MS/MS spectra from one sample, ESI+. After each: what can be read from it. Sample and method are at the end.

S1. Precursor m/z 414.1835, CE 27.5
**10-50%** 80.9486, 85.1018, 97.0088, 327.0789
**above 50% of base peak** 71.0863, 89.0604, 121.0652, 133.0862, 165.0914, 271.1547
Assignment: Fragments with one fitting formula: 165.0914 C10H13O2+, 133.0862 C6H13O3+, 121.0652 C8H9O+, 89.0604 C4H9O2+, 85.1018 C6H13+. Often a marker: 133.0862 (polyethylene glycol unit), 89.0604 (polyethylene glycol unit); isomers are possible. The spectrum may be mixed. tR 2.8 min.

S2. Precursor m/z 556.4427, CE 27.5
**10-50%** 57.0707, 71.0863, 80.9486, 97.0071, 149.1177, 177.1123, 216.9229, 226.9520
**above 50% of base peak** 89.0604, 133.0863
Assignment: Likely Octaethylene glycol monododecyl ether, CCCCCCCCCCCCOCCOCCOCCOCCOCCOCCOCCOCCO or a close isomer (C28H58O9, [M+NH4]+). Likely class: Organooxygen compounds. (p = 0.75). tR 2.8 min.
Structure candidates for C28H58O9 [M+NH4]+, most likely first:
- Octaethylene glycol monododecyl ether, CCCCCCCCCCCCOCCOCCOCCOCCOCCOCCOCCOCCO: 0.75
- other: 0.25
Peaks:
- 57.0707 = C4H9+
- 71.0863 = C5H11+
- 89.0604 = C4H9O2+
- 133.0863 = C6H13O3+
- 149.1177 = C7H17O3+
- 177.1123 = C8H17O4+

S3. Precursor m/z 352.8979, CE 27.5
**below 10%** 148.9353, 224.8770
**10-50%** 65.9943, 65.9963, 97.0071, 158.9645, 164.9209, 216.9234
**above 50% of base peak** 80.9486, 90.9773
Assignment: Likely inorganic or metal-containing ion. (p = 0.80). tR 2.8 min.

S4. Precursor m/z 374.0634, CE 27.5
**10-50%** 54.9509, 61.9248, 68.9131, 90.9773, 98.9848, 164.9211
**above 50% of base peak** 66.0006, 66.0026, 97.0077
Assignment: Likely inorganic or metal-containing ion. This scan alone may not settle the call. (p = 0.78). tR 2.8 min.

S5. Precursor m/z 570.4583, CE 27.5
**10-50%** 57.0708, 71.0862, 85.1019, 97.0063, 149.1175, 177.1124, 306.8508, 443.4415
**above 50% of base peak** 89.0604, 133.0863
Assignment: C29H64NO9+; most likely C29H60O9 as [M+NH4]+. No structure assigned. Likely class: Organooxygen compounds. (p = 0.89). tR 2.8 min.
Structure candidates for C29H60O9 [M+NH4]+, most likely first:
- CCCCCCCCCCCCCOCCOCCOCCOCCOCCOCCOCCOCCO: 0.17
- CCCCCCCCCCCC(C)OCCOCCOCCOCCOCCOCCOCCOCCO: 0.10
- CCCCCCCCCCOCCOCCOCCOCCOCCOCCOCCOCCOC(C)C: 0.05
- CC(C)CCCCCCCCCCOCCOCCOCCOCCOCCOCCOCCOCCO: 0.03
- other: 0.65
Peaks:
- 57.0708 = C4H9+
- 71.0862 = C5H11+
- 85.1019 = C6H13+
- 89.0604 = C4H9O2+
- 133.0863 = C6H13O3+
- 149.1175 = C7H17O3+
- 177.1124 = C8H17O4+

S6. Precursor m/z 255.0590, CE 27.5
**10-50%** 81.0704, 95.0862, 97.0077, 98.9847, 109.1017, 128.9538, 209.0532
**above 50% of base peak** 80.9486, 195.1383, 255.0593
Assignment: Neutral losses: CH2O2 to 209.0532. tR 2.8 min.

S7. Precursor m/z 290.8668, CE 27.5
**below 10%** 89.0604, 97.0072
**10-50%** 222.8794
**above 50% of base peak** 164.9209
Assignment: Likely inorganic or metal-containing ion. (p = 0.80). tR 2.8 min.

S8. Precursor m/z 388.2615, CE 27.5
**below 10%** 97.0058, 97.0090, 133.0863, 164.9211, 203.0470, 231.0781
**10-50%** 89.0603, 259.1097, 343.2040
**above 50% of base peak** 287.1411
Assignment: C20H39NO4P+; most likely C20H35O4P as [M+NH4]+. No structure assigned. (p = 0.86). tR 2.8 min.
Peaks:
- 97.0058 = CH6O3P+
- 203.0470 = C8H12O4P+
- 231.0781 = C10H16O4P+
- 259.1097 = C12H20O4P+
- 287.1411 = C14H24O4P+
- 343.2040 = C18H32O4P+ loss of C2H7N

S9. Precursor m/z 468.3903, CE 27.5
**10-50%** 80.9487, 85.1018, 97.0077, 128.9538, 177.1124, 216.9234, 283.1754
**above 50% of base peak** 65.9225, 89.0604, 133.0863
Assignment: C24H54NO7+; most likely C24H50O7 as [M+NH4]+. No structure assigned. Likely class: Organooxygen compounds. (p = 0.71). tR 2.8 min.
Structure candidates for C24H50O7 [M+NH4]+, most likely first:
- Hexaethylene glycol monododecyl ether, CCCCCCCCCCCCOCCOCCOCCOCCOCCOCCO: 0.14
- CCCCCCCCCCC(C)OCCOCCOCCOCCOCCOCCO (in silico): 0.10
- CC(C)CC(C)CC(CC(C)C)OCCOCCOCCOCCOCCOCCO: 0.05
- other: 0.71
Peaks:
- 85.1018 = C6H13+
- 283.1754 = C12H27O7+

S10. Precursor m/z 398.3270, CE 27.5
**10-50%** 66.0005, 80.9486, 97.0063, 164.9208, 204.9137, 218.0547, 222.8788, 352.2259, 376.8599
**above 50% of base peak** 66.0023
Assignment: Ion formula probably C23H44NO4+. This scan alone may not settle the call. Some main peaks are unassigned, so the spectrum may be mixed. tR 2.8 min.

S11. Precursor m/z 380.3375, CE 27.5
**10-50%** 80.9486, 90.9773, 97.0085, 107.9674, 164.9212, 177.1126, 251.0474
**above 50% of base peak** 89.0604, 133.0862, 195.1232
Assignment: Tentatively 3,6,9,12-Tetraoxatetracosan-1-ol, CCCCCCCCCCCCOCCOCCOCCOCCO or a related isomer (C20H42O5, [M+NH4]+). Likely class: Organooxygen compounds. (p = 0.58). tR 2.8 min.
Structure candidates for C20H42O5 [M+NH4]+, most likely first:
- 3,6,9,12-Tetraoxatetracosan-1-ol, CCCCCCCCCCCCOCCOCCOCCOCCO: 0.58
- 2-[2-[2-(2-dodecan-2-yloxyethoxy)ethoxy]ethoxy]ethanol, CCCCCCCCCCC(C)OCCOCCOCCOCCO: 0.15
- other: 0.27
Peaks:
- 195.1232 = C8H19O5+

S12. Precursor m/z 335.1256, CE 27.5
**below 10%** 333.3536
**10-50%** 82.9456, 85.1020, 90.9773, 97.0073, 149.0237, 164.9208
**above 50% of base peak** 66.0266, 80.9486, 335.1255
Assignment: Composition C19H20NaO4+; not identified further. Another ion of the same compound would help confirm this. Some main peaks are unassigned, so the spectrum may be mixed. tR 2.8 min.

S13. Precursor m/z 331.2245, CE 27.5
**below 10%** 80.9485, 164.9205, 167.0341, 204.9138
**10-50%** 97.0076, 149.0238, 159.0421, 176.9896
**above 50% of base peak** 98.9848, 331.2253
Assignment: C19H32NaO3+; most likely C19H32O3 as [M+Na]+. No structure assigned. Another ion of the same compound would help confirm this. (p = 0.89). tR 2.8 min.
Peaks:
- 159.0421 = C8H8NaO2+
- 331.2253 = C19H32NaO3+ (precursor)

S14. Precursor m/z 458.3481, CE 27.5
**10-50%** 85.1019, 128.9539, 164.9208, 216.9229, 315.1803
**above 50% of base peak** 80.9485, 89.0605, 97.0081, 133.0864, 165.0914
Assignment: Ion formula probably C25H48NO6+. Some main peaks are unassigned, so the spectrum may be mixed. tR 2.8 min.

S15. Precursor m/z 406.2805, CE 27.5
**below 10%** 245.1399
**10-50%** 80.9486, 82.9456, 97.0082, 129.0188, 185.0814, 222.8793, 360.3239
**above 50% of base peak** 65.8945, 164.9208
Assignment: Ion formula probably C20H40NO7+. Some main peaks are unassigned, so the spectrum may be mixed. tR 2.9 min.

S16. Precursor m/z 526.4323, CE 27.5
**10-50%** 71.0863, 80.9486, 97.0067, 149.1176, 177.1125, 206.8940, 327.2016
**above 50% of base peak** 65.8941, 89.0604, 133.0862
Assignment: C27H60NO8+; most likely C27H56O8 as [M+NH4]+. No structure assigned. Likely class: Organooxygen compounds. (p = 0.88). tR 2.9 min.
Structure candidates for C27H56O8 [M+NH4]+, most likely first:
- CCCCCCCCCCCCCOCCOCCOCCOCCOCCOCCOCCO: 0.27
- CC(C)CCCCCCCCCCOCCOCCOCCOCCOCCOCCOCCO: 0.07
- CCCCCCCCCCCC(C)OCCOCCOCCOCCOCCOCCOCCO (in silico): 0.04
- other: 0.62
Peaks:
- 71.0863 = C5H11+
- 149.1176 = C7H17O3+
- 327.2016 = C14H31O8+

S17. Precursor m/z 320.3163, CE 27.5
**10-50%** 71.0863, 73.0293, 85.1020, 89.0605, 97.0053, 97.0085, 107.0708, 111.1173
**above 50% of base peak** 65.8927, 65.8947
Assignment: Ion formula probably C18H42NO3+. This scan alone may not settle the call. Some main peaks are unassigned, so the spectrum may be mixed. tR 2.9 min.

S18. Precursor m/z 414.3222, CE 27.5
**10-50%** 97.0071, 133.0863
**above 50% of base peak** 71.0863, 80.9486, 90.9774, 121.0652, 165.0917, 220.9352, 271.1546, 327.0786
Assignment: C23H44NO5+; most likely C23H40O5 as [M+NH4]+. No structure assigned. Some main peaks are unassigned, so the spectrum may be mixed. The spectrum may be mixed. tR 2.9 min.

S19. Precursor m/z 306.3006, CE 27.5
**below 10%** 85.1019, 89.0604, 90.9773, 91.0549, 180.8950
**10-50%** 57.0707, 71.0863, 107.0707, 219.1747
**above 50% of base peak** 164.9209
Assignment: C17H40NO3+; most likely C17H36O3 as [M+NH4]+. No structure assigned. Some main peaks are unassigned, so the spectrum may be mixed. tR 2.9 min.

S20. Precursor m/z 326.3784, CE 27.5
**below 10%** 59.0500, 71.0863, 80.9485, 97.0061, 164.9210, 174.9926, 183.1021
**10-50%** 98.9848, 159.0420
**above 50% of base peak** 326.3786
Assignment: Ion formula probably C22H48N+. The call may need more than this one scan. The spectrum may be mixed. tR 2.9 min.

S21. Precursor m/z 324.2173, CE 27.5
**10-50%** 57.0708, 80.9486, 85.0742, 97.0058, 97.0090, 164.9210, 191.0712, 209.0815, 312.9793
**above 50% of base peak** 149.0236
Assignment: Composition C18H30NO4+; not identified further. This scan alone may not settle the call. Some main peaks are unassigned, so the spectrum may be mixed. tR 2.9 min.

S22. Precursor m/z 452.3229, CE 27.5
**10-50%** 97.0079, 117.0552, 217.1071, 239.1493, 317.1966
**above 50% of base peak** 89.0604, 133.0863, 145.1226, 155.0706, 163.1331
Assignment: Likely Bis[2-(2-butoxyethoxy)ethyl] hexandioate, CCCCOCCOCCOC(=O)CCCCC(=O)OCCOCCOCCCC (C22H42O8, [M+NH4]+). (p = 0.71). tR 2.9 min.
Structure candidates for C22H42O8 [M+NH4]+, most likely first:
- Bis[2-(2-butoxyethoxy)ethyl] hexandioate, CCCCOCCOCCOC(=O)CCCCC(=O)OCCOCCOCCCC: 0.71
- other: 0.29
Peaks:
- 89.0604 = C4H9O2+
- 117.0552 = C5H9O3+
- 133.0863 = C6H13O3+
- 145.1226 = C8H17O2+
- 155.0706 = C8H11O3+
- 163.1331 = C8H19O3+
- 217.1071 = C10H17O5+
- 239.1493 = C10H23O6+

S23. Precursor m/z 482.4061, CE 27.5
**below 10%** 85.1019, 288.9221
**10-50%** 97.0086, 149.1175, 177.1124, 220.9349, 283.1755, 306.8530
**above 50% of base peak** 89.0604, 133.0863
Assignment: C25H56NO7+; most likely C25H52O7 as [M+NH4]+. No structure assigned. Likely class: Organooxygen compounds. (p = 0.87). tR 2.9 min.
Structure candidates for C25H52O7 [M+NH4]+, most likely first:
- CCCCCCCCCCCCCOCCOCCOCCOCCOCCOCCO: 0.27
- CCCCCCCCCCCC(C)OCCOCCOCCOCCOCCOCCO (in silico): 0.08
- other: 0.65
Peaks:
- 85.1019 = C6H13+
- 149.1175 = C7H17O3+
- 283.1755 = C12H27O7+

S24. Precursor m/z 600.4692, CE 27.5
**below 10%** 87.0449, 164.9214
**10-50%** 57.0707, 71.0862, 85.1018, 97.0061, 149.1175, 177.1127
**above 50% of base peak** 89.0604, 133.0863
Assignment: Likely Polidocanol, CCCCCCCCCCCCOCCOCCOCCOCCOCCOCCOCCOCCOCCO or a close isomer (C30H62O10, [M+NH4]+). Likely class: Organooxygen compounds. (p = 0.79). tR 2.9 min.
Structure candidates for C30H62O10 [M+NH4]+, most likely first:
- Polidocanol, CCCCCCCCCCCCOCCOCCOCCOCCOCCOCCOCCOCCOCCO: 0.79
- other: 0.21
Peaks:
- 57.0707 = C4H9+
- 71.0862 = C5H11+
- 85.1018 = C6H13+
- 87.0449 = C4H7O2+
- 89.0604 = C4H9O2+
- 133.0863 = C6H13O3+
- 149.1175 = C7H17O3+
- 177.1127 = C8H17O4+

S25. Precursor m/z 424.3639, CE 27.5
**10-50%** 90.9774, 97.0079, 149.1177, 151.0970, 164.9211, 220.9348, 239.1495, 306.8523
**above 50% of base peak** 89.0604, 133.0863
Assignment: Tentatively Laureth-5, CCCCCCCCCCCCOCCOCCOCCOCCOCCO or a related isomer (C22H46O6, [M+NH4]+). Likely class: Organooxygen compounds. (p = 0.59). tR 2.9 min.
Structure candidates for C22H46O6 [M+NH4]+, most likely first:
- Laureth-5, CCCCCCCCCCCCOCCOCCOCCOCCOCCO: 0.59
- CCCCCCCCCCC(C)OCCOCCOCCOCCOCCO: 0.11
- other: 0.30
Peaks:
- 149.1177 = C7H17O3+
- 151.0970 = C6H15O4+
- 239.1495 = C10H23O6+

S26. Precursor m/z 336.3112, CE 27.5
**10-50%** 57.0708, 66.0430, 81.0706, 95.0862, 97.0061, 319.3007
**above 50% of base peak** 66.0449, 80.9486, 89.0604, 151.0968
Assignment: Tentatively Triethylene Glycol Monododecyl Ether, CCCCCCCCCCCCOCCOCCOCCO or a related isomer (C18H38O4, [M+NH4]+). This scan alone may not settle the call. (p = 0.69). tR 2.9 min.
Structure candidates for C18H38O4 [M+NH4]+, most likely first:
- Triethylene Glycol Monododecyl Ether, CCCCCCCCCCCCOCCOCCOCCO: 0.37
- other: 0.63
Peaks:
- 57.0708 = C4H9+
- 81.0706 = C6H9+
- 95.0862 = C7H11+
- 151.0968 = C6H15O4+

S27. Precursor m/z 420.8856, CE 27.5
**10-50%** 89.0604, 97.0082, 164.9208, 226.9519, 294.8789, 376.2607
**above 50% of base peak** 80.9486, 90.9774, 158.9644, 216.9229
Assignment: Likely inorganic or metal-containing ion. (p = 0.80). tR 2.9 min.

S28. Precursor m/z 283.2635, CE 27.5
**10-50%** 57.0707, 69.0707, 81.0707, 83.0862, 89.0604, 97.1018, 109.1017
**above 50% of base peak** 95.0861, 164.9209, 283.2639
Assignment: C18H35O2+; most likely C18H34O2 as [M+H]+. No structure assigned. (p = 0.91) The spectrum may be mixed. tR 2.9 min.
Peaks:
- 57.0707 = C4H9+
- 69.0707 = C5H9+
- 81.0707 = C6H9+
- 83.0862 = C6H11+
- 95.0861 = C7H11+
- 97.1018 = C7H13+
- 109.1017 = C8H13+
- 283.2639 = C18H35O2+ (precursor)

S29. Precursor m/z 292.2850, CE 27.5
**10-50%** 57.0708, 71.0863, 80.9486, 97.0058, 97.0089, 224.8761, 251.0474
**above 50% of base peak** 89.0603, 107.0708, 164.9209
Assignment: C16H38NO3+; most likely C16H34O3 as [M+NH4]+. No structure assigned. Some main peaks are unassigned, so the spectrum may be mixed. tR 2.9 min.

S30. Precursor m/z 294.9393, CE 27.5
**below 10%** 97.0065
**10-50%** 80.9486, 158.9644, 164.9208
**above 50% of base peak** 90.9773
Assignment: Likely inorganic or metal-containing ion. (p = 0.80) The spectrum may be mixed. tR 2.9 min.

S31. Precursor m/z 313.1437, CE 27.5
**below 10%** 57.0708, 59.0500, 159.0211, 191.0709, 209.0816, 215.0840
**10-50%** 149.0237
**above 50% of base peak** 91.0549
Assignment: Likely Benzyl butyl phthalate, CCCCOC(=O)c1ccccc1C(=O)OCc1ccccc1 or a close isomer (C19H20O4, [M+H]+). Likely class: Benzene and substituted derivatives. (p = 0.83). tR 3.0 min.
Structure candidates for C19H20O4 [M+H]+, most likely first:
- Benzyl butyl phthalate, CCCCOC(=O)c1ccccc1C(=O)OCc1ccccc1: 0.83
- other: 0.17
Peaks:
- 91.0549 = C7H7+
- 149.0237 = C8H5O3+
- 191.0709 = C11H11O3+
- 209.0816 = C11H13O4+

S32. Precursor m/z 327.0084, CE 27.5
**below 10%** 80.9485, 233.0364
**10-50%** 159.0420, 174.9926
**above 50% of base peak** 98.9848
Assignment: Ion formula probably C9H19Cl3O4P+. tR 3.0 min.

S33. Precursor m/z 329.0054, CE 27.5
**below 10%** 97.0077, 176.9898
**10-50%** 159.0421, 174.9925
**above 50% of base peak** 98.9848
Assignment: Ion formula probably C9H19Cl3O4P+. What was isolated is the M+2 isotope of that ion. tR 3.0 min.

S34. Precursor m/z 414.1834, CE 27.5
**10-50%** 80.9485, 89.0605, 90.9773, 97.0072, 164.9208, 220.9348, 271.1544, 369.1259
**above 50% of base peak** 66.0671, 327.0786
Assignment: Neutral losses: C2H7N to 369.1259. tR 3.0 min.

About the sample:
Mass spectrometer: Thermo Q Exactive Orbitrap
Run type: blank
Method: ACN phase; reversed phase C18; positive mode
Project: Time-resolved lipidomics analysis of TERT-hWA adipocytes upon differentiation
